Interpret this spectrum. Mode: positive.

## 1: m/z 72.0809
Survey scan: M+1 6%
BIG PEAKS: 58.0655 [C3H8N+ (loss of CH2)] 59.0733 | MID-SIZE PEAKS: 56.0499 [C3H6N+ (loss of CH4)] 57.0702 | SMALL PEAKS: 57.0450 61.5922 67.8453 68.1173
Best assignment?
Composition C4H10N+; not identified further. Elutes at 8.0 min. Energy setting: 53.

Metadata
Species: Mus musculus
Mass spectrometer: Thermo Q Exactive Orbitrap
Sample metadata: time: 4 h after injection; material: duodenum intestinal content; treatment: vehicle (saline); treatment group: Vehicle; chromatography: HILIC; Merck SeQuant ZIC-HILIC (150 x 2.1 mm, 5 µm)
Data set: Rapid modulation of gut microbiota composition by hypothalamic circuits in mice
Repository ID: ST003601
